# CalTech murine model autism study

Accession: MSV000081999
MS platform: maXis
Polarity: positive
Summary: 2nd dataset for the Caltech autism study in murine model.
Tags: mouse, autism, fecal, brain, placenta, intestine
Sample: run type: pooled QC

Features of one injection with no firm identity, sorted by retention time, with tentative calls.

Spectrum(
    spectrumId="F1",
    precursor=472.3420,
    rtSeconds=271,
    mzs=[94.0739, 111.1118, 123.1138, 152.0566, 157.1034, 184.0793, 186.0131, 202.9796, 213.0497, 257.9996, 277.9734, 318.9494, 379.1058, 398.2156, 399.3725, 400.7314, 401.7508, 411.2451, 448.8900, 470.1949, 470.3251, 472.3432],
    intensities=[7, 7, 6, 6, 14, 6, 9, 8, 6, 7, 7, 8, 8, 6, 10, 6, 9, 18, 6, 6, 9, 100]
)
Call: Tentative composition C29H46NO4+. A better scan would help confirm this.

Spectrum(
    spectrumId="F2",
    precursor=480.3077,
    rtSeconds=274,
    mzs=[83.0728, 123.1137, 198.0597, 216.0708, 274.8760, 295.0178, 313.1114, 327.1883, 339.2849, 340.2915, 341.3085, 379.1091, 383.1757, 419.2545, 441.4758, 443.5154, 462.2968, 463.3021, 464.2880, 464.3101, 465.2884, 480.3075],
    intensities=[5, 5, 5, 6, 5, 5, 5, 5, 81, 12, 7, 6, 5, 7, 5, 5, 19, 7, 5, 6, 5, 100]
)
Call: Composition C23H47NO7P+; not identified further.

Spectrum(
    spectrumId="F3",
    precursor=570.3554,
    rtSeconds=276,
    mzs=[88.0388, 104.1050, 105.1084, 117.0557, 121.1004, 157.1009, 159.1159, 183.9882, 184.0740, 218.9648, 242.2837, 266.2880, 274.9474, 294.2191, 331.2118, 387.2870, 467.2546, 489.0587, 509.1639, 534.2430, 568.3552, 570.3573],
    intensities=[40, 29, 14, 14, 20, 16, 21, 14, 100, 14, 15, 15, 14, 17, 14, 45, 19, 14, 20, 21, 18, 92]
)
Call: C30H53NO7P+; most likely C30H52NO7P as [M+H]+. No structure assigned. Likely class: Glycerophospholipids.
Annotated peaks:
  88.0388 C3H6NO2+
  121.1004 C9H13+
  157.1009 C12H13+
  159.1159 C12H15+
  184.0740 C5H15NO4P+
  242.2837 C16H36N+
  294.2191 C14H33NO3P+
  387.2870 C25H39O3+
  467.2546 C25H40O6P+

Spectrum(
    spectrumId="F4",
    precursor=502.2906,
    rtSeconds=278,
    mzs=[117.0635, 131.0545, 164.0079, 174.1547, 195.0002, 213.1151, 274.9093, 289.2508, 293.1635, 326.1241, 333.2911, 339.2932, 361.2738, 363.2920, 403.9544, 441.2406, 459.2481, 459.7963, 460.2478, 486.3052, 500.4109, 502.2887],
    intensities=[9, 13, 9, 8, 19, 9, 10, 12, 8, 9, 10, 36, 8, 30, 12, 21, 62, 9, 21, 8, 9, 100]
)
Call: Likely the lipid LPE 18:1 (C23H46NO7P, [M+Na]+).

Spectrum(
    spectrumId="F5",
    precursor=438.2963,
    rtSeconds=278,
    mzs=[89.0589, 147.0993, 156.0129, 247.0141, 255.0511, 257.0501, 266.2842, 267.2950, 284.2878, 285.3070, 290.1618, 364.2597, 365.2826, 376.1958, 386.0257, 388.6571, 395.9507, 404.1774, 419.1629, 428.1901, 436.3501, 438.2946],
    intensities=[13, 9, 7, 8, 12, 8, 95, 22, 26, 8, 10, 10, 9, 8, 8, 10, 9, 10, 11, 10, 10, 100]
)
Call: Composition C21H45NO6P+; not identified further. A better scan would help confirm this.

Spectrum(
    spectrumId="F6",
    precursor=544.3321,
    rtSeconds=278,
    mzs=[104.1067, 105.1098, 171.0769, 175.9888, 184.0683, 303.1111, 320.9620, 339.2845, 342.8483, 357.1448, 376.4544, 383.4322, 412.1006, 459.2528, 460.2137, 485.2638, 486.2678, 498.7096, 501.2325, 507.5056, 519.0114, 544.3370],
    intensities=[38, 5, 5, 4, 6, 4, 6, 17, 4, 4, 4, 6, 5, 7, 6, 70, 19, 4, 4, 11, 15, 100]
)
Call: Small ions: 104.1067 C5H14NO+. Often a marker: 104.1067 (choline); isomers are possible. No confident formula. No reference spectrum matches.

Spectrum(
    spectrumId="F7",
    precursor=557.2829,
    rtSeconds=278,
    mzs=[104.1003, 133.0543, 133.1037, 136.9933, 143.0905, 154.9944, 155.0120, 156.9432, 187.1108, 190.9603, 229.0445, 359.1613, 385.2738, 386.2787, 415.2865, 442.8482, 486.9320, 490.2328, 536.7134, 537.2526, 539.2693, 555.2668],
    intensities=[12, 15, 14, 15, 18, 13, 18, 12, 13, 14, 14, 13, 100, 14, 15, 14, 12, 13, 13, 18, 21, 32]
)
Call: No confident formula. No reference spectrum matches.

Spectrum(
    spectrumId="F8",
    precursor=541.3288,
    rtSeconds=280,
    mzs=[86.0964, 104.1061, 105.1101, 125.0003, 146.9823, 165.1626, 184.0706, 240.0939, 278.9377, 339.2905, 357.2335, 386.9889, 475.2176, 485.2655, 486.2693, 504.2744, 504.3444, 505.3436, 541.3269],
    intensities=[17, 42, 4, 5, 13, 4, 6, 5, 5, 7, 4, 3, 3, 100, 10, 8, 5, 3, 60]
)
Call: Precursor loses C4H8 to 485.2655. Small ions: 104.1061 C5H14NO+, 86.0964 C5H12N+. Often a marker: 104.1061 (choline); isomers are possible. No confident formula. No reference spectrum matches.

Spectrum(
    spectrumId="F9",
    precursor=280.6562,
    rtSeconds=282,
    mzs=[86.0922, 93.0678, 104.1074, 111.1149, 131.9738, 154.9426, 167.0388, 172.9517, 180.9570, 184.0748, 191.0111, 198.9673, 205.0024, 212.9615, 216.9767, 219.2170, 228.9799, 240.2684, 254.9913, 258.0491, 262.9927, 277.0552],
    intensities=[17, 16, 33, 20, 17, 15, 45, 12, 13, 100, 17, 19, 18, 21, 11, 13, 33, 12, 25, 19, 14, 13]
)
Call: No confident formula. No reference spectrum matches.

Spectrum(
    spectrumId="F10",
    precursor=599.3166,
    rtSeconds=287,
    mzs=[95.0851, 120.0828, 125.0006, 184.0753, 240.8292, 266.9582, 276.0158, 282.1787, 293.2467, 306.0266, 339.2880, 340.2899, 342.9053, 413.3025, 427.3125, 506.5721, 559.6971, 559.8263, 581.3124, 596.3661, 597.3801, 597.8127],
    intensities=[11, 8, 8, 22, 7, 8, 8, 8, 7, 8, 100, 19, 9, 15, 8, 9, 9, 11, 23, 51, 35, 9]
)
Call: Tentative composition C27H52O12P+. A better scan would help confirm this.

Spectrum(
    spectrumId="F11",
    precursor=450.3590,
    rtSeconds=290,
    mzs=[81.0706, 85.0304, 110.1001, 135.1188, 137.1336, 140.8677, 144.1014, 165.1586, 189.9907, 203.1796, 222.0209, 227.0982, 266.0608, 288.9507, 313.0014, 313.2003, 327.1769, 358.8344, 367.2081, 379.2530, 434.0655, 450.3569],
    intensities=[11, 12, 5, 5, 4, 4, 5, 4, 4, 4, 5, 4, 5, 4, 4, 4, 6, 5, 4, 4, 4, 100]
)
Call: Tentative composition C27H48NO4+. A better scan would help confirm this.

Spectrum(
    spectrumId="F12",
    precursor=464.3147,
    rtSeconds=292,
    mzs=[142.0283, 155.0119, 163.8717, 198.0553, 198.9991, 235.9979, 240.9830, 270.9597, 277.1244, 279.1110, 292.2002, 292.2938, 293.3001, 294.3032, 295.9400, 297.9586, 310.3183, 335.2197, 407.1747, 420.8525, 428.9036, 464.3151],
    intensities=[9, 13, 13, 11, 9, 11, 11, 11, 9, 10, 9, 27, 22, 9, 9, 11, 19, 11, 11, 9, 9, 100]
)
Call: Tentative composition C23H47NO6P+. A better scan would help confirm this.

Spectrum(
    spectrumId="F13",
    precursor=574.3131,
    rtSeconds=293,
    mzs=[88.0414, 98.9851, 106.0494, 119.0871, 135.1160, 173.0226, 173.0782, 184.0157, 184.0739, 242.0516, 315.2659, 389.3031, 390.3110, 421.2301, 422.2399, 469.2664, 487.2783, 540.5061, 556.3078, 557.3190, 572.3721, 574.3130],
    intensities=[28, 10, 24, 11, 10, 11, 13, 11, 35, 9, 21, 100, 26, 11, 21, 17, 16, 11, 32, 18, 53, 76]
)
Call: Likely the lipid LPS 22:4 (C28H48NO9P, [M+H]+).

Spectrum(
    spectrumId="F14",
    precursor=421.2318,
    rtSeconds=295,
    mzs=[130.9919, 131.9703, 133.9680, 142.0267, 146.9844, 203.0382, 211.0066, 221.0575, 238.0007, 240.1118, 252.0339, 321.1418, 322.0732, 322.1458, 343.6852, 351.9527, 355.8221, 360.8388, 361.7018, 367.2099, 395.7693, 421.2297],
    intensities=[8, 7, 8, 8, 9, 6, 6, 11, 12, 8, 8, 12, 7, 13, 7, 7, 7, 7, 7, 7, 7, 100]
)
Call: Tentative composition C18H39NaO7P+.

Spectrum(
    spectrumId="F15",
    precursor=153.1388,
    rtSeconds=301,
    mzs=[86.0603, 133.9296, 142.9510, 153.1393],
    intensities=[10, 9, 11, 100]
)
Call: Tentative composition C9H17N2+.

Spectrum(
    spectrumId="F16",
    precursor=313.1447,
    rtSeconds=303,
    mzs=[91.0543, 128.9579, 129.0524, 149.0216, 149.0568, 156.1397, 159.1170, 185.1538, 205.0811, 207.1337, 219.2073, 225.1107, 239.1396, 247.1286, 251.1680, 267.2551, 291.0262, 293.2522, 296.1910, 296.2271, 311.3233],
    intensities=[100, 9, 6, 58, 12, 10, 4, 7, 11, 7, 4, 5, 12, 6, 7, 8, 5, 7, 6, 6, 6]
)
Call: Tentatively Benzyl butyl phthalate, CCCCOC(=O)c1ccccc1C(=O)OCc1ccccc1 or a related isomer (C19H20O4, [M+H]+). A better scan would help confirm this.
Possible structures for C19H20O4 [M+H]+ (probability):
  Benzyl butyl phthalate, CCCCOC(=O)c1ccccc1C(=O)OCc1ccccc1 53%
  something else 47%
Annotated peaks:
  91.0543 C7H7+
  159.1170 C12H15+
  225.1107 C12H17O4+ (C7H4 lost)

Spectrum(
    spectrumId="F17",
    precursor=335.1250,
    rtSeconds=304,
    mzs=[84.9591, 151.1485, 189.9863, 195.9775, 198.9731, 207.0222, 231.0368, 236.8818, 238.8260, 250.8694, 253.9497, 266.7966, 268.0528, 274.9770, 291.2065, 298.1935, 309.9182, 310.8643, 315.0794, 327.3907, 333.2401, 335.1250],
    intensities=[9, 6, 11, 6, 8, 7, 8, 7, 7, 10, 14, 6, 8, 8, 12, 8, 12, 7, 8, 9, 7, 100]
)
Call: Composition C19H20NaO4+; not identified further. Another ion of the same compound would help confirm this.

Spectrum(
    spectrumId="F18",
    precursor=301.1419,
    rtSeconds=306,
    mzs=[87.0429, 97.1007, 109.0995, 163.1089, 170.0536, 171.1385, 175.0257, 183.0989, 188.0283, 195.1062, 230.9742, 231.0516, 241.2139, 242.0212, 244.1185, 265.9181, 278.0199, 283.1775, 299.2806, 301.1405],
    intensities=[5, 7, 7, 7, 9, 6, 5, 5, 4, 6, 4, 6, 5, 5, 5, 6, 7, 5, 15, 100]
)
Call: Tentative composition C16H22NaO4+. Another ion of the same compound would help confirm this.

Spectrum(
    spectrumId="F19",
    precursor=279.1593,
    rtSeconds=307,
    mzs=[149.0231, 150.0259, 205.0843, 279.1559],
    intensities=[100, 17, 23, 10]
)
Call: C16H23O4+; most likely C16H22O4 as [M+H]+. No structure assigned. Likely class: Benzene and substituted derivatives. A better scan would help confirm this.
Possible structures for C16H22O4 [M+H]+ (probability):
  Dibutyl phthalate, CCCCOC(=O)c1ccccc1C(=O)OCCCC 13%
  Dibutyl terephthalate, CCCCOC(=O)c1ccc(C(=O)OCCCC)cc1 4%
  Octyl hydrogen phthalate, CCCCCCCCOC(=O)c1ccccc1C(=O)O 3%
  something else 80%
Annotated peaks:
  149.0231 C8H5O3+
  279.1559 precursor

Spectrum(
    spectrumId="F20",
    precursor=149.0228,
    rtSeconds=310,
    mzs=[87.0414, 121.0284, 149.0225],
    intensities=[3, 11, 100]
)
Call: Tentative composition C8H5O3+. A better scan would help confirm this.
Annotated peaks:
  121.0284 C7H5O2+ (CO lost)
  149.0225 precursor

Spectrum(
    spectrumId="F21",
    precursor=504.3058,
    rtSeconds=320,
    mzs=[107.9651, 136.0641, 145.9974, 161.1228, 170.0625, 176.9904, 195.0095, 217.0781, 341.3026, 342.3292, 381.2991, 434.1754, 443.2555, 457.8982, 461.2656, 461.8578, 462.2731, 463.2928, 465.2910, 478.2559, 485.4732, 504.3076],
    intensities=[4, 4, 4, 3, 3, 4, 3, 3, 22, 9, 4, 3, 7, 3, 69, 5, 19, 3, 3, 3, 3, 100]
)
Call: Composition C23H48NNaO7P+; not identified further. A better scan would help confirm this.

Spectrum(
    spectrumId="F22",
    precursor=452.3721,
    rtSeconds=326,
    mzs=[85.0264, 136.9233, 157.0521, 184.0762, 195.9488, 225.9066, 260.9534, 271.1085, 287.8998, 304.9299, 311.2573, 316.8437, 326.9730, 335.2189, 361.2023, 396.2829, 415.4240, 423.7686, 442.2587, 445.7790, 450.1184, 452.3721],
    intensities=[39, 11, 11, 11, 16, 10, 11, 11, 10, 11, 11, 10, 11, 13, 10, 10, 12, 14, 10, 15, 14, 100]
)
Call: Tentative composition C27H50NO4+. A better scan would help confirm this. Some main peaks are unassigned, so the spectrum may be mixed.
